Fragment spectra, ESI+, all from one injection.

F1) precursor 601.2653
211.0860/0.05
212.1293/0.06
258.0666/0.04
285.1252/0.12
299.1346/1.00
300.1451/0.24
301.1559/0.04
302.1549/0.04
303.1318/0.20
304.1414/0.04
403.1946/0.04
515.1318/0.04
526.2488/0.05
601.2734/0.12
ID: Likely formula C33H36N4O7 ([M+H]+, ion C33H37N4O7+). Likely class: Tetrapyrroles and derivatives. It comes off at 218 s.
Annotated peaks: 211.0860 C13H11N2O+ | 285.1252 C21H17O+ | 302.1549 C21H20NO+ | 403.1946 C20H27N4O5+

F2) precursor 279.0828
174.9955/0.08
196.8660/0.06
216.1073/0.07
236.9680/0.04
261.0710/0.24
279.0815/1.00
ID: Best ion formula, uncertain: C12H16NaO6+. A better scan would help confirm this. It comes off at 164 s.

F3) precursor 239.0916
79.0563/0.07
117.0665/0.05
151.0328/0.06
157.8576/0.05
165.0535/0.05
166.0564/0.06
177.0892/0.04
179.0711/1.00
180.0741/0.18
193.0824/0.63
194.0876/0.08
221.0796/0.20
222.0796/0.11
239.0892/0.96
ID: Likely formula C12H14O5 ([M+H]+, ion C12H15O5+). A better scan would help confirm this. It comes off at 162 s.
Annotated peaks: 165.0535 C9H9O3+ loss of C3H6O2 | 177.0892 C11H13O2+ loss of CH2O3 | 179.0711 C10H11O3+ loss of C2H4O2 | 221.0796 C12H13O4+ loss of H2O | 239.0892 C12H15O5+ precursor
Structure candidates for C12H14O5 [M+H]+, most likely first: 3-carboxy-4-methyl-5-propylene-2-furanpropanoic acid, CC=Cc1oc(CCC(=O)O)c(C(=O)O)c1C 19% | 3,4-dimethyl-5-carboxyethyl-2-furanacrylic acid, Cc1c(C=CC(=O)O)oc(CCC(=O)O)c1C 4% | other 77%

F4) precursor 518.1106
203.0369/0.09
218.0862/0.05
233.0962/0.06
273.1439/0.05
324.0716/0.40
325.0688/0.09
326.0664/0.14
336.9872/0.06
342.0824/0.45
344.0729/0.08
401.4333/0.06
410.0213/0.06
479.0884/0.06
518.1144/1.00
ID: Best ion formula, uncertain: C24H22ClFN3O7+. It comes off at 171 s.
Annotated peaks: 410.0213 C21H10ClFNO5+ | 518.1144 C24H22ClFN3O7+ precursor
Structure candidates for C24H21ClFN3O7 [M+H]+, most likely first: 1-hydroxymidazolam beta-glucuronide, O=C(O)C1OC(OCc2ncc3n2-c2ccc(Cl)cc2C(c2ccccc2F)=NC3)C(O)C(O)C1O 40% | 4-hydroxymidazolam beta-glucuronide, Cc1ncc2n1-c1ccc(Cl)cc1C(c1ccccc1F)=NC2OC1OC(C(=O)O)C(O)C(O)C1O 7% | other 53%

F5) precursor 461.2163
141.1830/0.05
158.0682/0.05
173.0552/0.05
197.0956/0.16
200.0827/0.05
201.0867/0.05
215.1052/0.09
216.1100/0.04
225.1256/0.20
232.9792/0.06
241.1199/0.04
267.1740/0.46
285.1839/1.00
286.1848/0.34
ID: Likely formula C25H32O8 ([M+H]+, ion C25H33O8+). It comes off at 217 s.
Annotated peaks: 197.0956 C14H13O+ | 215.1052 C14H15O2+ | 225.1256 C16H17O+ | 241.1199 C16H17O2+ | 267.1740 C19H23O+ | 285.1839 C19H25O2+

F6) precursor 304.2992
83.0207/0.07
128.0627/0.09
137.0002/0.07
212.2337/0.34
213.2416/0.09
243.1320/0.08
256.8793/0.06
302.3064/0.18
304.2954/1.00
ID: Best ion formula, uncertain: C21H38N+. It comes off at 262 s.

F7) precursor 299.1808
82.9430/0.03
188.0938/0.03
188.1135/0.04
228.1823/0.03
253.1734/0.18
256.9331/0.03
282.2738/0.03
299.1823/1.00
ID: Losses from the precursor: CH2O2 to 253.1734. No formula scored well. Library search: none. It comes off at 252 s.

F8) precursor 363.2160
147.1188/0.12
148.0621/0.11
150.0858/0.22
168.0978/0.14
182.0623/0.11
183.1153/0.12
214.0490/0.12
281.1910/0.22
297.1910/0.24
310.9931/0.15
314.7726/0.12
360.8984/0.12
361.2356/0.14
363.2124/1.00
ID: The ion is C21H31O5+. A better scan would help confirm this. It comes off at 189 s.

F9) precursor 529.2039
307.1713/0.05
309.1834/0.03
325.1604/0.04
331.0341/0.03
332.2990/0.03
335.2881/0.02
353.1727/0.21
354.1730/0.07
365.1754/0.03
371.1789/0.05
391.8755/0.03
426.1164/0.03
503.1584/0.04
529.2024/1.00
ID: Best ion formula, uncertain: C26H34NaO10+. It comes off at 218 s.

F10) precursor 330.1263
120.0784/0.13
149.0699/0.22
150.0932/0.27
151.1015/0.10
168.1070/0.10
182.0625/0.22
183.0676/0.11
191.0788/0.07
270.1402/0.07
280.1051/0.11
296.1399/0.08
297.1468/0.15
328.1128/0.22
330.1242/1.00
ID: [M+H]+ of C17H19N3O2S, probably Ufiprazole, COc1ccc2nc(SCc3ncc(C)c(OC)c3C)[nH]c2c1. Likely class: Benzimidazoles. It comes off at 176 s.
Annotated peaks: 149.0699 C8H9N2O+ (*c1nc2ccc(OC)cc2[nH]1) | 182.0625 C9H12NOS+ (*SCc1ncc(C)c(OC)c1C) | 191.0788 C10H11N2O2+ | 280.1051 C16H14N3O2+ loss of CH6S | 296.1399 C17H18N3O2+ loss of H2S | 330.1242 C17H20N3O2S+ precursor
Structure candidates for C17H19N3O2S [M+H]+, most likely first: Ufiprazole, COc1ccc2nc(SCc3ncc(C)c(OC)c3C)[nH]c2c1 88% | other 12%

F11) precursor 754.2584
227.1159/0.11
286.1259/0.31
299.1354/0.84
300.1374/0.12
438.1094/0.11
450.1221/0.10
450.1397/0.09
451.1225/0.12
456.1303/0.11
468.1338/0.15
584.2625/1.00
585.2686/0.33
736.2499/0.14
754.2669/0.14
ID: Losses from the precursor: H2O to 736.2499. Formula candidates: C27H48NO23+ 0.72; C40H40N3O12+ 0.10. The first would be C27H47NO23 as [M+H]+. Under C27H48NO23+: fragment formulas: 736.2499 C27H46NO22+, 468.1338 C17H26NO14+, 456.1303 C16H26NO14+, 451.1225 C14H27O16+, 450.1397 C14H28NO15+, 438.1094 C12H24NO16+, 286.1259 C13H20NO6+. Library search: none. It comes off at 237 s.

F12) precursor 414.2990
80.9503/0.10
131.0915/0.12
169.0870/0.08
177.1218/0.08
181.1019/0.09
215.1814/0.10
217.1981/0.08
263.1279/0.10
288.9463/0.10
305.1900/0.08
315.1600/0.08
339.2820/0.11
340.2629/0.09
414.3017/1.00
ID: The ion is C26H40NO3+. A better scan would help confirm this. It comes off at 228 s.

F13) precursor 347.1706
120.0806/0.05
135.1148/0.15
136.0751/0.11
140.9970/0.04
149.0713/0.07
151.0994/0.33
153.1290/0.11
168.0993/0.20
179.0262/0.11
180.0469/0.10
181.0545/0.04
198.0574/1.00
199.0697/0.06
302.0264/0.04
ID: Best ion formula, uncertain: C16H27O8+. A better scan would help confirm this. Much of the strong signal is not assigned to this ion. It comes off at 169 s.

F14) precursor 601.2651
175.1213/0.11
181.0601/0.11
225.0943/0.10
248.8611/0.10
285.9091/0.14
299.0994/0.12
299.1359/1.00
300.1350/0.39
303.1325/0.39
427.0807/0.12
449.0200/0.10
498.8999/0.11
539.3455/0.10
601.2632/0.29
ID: Best ion formula, uncertain: C33H37N4O7+. A better scan would help confirm this. It comes off at 198 s.
Annotated peaks: 175.1213 C11H15N2+ | 181.0601 C8H9N2O3+ | 303.1325 C16H19N2O4+ | 427.0807 C25H15O7+ | 601.2632 C33H37N4O7+ precursor

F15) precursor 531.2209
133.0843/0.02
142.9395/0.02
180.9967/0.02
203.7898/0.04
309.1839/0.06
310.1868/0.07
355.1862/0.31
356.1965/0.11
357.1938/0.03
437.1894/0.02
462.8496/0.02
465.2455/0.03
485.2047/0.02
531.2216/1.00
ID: Best ion formula, uncertain: C26H36NaO10+. A better scan would help confirm this. It comes off at 229 s.
Annotated peaks: 133.0843 C6H13O3+ | 180.9967 C4H5O8+ | 355.1862 C20H28NaO4+ | 531.2216 C26H36NaO10+ precursor

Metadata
Species: Homo sapiens
Mass spectrometer: maXis
Study: DrugMetabolism
Tags: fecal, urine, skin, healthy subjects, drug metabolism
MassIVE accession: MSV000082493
